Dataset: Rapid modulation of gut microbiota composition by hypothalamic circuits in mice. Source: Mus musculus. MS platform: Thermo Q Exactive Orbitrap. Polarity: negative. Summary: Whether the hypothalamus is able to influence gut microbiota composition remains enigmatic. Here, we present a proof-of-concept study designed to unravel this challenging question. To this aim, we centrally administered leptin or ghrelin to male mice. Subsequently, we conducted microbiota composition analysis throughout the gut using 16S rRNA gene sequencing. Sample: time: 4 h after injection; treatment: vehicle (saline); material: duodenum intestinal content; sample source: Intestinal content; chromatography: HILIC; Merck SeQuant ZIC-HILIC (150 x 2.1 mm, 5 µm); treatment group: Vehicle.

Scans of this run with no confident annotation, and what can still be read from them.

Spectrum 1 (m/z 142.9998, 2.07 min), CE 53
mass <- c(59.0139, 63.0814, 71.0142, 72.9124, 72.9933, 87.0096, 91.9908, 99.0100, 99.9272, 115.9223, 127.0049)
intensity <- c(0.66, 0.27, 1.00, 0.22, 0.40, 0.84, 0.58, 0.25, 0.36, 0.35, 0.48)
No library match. Formula: undetermined. Precursor loses CO2 to 99.0100. Fragments with one fitting formula: 72.9933 C2HO3-, 71.0142 C3H3O2-.

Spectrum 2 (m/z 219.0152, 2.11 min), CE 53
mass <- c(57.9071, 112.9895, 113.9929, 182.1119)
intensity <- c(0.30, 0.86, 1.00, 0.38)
Composition C7H7O8-; not identified further. This scan alone may not settle the call. Much of the strong signal is not assigned to this ion.

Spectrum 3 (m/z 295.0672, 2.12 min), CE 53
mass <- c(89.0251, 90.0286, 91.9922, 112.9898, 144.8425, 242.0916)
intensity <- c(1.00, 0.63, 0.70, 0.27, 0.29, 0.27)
Ion formula probably C10H15O10-. This scan alone may not settle the call. Much of the strong signal is not assigned to this ion.

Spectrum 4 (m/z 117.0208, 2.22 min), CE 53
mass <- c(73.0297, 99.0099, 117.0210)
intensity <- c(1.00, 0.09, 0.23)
Ion formula probably C5HN4-. This ion alone may not settle the call.

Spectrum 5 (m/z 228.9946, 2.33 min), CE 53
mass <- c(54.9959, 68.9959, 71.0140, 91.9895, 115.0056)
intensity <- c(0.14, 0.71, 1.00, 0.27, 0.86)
annotation <- c(NA, "CF3-", "C3H3O2-", NA, NA)
Composition C4H3F6O4-; not identified further. Likely class: Organooxygen compounds. This scan alone may not settle the call.

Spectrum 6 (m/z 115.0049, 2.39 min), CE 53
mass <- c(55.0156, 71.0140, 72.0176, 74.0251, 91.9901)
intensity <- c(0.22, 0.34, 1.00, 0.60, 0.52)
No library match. Formula: undetermined. Precursor loses CO2 to 71.0140. Fragments with one fitting formula: 71.0140 C3H3O2-.

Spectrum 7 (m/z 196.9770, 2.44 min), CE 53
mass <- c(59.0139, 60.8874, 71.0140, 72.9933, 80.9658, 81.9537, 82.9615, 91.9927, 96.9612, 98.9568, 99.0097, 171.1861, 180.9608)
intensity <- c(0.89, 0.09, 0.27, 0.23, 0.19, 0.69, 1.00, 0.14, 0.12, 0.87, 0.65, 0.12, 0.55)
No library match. Formula: undetermined. Fragments with one fitting formula: 72.9933 C2HO3-, 71.0140 C3H3O2-, 59.0139 C2H3O2-.

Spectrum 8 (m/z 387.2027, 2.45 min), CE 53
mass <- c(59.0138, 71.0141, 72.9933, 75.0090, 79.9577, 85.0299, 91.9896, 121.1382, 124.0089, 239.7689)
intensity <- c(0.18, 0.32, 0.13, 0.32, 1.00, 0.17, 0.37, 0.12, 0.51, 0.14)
Composition C19H31O8-; not identified further. This scan alone may not settle the call. Much of the strong signal is not assigned to this ion.

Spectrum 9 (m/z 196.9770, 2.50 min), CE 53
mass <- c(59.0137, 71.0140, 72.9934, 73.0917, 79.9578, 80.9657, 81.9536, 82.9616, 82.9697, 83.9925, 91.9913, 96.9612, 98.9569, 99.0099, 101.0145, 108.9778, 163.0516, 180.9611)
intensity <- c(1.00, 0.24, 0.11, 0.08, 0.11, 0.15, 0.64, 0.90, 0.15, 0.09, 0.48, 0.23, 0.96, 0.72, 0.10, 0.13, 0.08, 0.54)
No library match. Formula: undetermined. Fragments with one fitting formula: 72.9934 C2HO3-, 71.0140 C3H3O2-, 59.0137 C2H3O2-.

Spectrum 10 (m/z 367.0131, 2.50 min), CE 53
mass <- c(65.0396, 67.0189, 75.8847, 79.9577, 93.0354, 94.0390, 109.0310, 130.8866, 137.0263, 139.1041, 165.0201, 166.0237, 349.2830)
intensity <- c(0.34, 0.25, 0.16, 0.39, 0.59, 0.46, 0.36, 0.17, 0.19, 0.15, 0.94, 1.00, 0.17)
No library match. Formula: undetermined. Fragments with one fitting formula: 67.0189 C4H3O-, 65.0396 C5H5-.

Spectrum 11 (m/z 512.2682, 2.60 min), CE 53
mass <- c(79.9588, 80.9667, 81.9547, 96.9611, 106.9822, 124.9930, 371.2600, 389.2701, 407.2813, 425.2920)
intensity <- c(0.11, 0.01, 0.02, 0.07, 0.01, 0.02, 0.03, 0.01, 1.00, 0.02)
annotation <- c(NA, NA, NA, "HO4S-", NA, NA, NA, NA, "C24H39O5-", NA)
Ion formula probably C26H42NO7S-. Likely class: Steroids and steroid derivatives.
Ranked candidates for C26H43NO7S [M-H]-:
CC(CCC(=O)O)C1CCC2C3C(O)CC4CC(OC(=O)NS(C)=O)CCC4(C)C3CC(O)C12C (in silico), p=0.13
none of these, p=0.87

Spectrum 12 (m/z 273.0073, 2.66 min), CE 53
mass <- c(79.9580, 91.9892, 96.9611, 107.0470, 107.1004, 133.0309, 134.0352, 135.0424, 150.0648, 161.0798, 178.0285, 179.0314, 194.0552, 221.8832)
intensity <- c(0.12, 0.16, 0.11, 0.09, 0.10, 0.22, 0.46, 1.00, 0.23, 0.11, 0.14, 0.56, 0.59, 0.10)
Ion formula probably C10H9O7S-. Much of the strong signal is not assigned to this ion.

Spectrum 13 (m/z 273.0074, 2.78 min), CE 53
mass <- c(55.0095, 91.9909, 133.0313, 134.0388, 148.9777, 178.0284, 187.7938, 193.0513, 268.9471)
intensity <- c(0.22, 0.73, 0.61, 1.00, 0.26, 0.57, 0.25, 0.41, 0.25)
Ion C10H9O7S-, likely [M-H]- of C10H10O7S; structure open.

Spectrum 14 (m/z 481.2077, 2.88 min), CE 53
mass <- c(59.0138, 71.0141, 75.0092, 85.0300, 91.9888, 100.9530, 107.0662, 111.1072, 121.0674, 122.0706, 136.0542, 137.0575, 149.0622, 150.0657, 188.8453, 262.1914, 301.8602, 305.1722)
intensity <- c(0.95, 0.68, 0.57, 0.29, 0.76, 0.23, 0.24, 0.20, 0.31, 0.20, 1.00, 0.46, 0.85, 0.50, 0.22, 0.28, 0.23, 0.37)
Ion formula probably C24H33O10-. This scan alone may not settle the call.

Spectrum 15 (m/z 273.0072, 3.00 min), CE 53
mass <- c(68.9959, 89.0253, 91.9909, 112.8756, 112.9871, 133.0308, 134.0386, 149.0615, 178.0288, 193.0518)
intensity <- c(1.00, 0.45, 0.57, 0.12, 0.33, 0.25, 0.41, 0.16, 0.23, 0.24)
Ion C10H9O7S-, likely [M-H]- of C10H10O7S; structure open.

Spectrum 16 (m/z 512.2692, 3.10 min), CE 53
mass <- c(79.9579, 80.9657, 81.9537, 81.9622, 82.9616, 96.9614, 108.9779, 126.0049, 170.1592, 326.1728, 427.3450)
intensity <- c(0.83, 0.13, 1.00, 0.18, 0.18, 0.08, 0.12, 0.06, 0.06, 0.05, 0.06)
Ion C26H42NO7S-, likely [M-H]- of C26H43NO7S; structure open. Much of the strong signal is not assigned to this ion.

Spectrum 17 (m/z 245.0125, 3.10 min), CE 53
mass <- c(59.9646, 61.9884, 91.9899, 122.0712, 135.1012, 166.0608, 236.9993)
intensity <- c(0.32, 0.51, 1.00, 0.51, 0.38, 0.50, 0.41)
Composition C9H9O6S-; not identified further. This scan alone may not settle the call. Much of the strong signal is not assigned to this ion.

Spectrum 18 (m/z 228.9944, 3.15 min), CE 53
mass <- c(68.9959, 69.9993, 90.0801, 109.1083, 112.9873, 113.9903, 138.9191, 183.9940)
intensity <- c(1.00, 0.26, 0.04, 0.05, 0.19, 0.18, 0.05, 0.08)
annotation <- c("CF3-", NA, NA, NA, NA, NA, NA, NA)
Composition C4H3F6O4-; not identified further. Likely class: Organooxygen compounds. This scan alone may not settle the call.

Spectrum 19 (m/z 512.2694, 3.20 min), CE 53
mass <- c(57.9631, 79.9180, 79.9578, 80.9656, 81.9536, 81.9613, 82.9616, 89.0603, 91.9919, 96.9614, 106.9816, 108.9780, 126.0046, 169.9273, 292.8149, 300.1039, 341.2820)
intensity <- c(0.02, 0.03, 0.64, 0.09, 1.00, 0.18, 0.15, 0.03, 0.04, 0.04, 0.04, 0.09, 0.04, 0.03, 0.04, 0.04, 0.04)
Ion C26H42NO7S-, likely [M-H]- of C26H43NO7S; structure open. Much of the strong signal is not assigned to this ion.

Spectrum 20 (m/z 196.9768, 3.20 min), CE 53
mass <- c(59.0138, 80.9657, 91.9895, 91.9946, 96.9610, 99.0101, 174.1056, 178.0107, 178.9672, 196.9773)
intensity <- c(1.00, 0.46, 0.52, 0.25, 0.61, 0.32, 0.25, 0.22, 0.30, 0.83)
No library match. Formula: undetermined. Precursor loses H2O to 178.9672. Fragments with one fitting formula: 59.0138 C2H3O2-.

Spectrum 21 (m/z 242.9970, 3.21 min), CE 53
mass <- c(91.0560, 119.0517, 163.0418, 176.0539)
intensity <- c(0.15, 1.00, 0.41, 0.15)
Ion formula probably C9H7O6S-.

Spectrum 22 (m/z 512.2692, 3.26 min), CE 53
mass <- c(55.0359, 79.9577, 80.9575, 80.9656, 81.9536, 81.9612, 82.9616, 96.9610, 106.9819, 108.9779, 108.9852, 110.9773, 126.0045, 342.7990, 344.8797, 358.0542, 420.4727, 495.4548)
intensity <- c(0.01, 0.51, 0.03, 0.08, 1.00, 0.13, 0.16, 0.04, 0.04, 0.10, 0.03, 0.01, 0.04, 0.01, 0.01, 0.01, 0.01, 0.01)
Ion C26H42NO7S-, likely [M-H]- of C26H43NO7S; structure open. Much of the strong signal is not assigned to this ion.

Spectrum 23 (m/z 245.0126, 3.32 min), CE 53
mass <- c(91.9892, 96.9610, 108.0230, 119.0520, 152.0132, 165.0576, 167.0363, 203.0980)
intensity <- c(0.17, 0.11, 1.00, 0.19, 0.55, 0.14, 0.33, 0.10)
Composition C9H9O6S-; not identified further. This scan alone may not settle the call.

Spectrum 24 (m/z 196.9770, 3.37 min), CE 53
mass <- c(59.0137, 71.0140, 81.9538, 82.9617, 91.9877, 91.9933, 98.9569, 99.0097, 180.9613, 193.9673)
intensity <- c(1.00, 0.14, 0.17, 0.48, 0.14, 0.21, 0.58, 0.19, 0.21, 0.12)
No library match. Formula: undetermined. Fragments with one fitting formula: 71.0140 C3H3O2-, 59.0137 C2H3O2-.

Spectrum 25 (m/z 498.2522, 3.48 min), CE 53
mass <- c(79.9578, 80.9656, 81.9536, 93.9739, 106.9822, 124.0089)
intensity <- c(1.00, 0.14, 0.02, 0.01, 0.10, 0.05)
annotation <- c(NA, "HO3S-", NA, NA, NA, NA)
Ion C25H40NO7S-, likely [M-H]- of C25H41NO7S; structure open. The spectrum may be mixed.
Ranked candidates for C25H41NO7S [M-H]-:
CC(CC(=O)NCCS(=O)(=O)O)C1CCC2C3C(=O)CC4CC(O)CCC4(C)C3CC(O)C12C (in silico), p=0.12
none of these, p=0.88
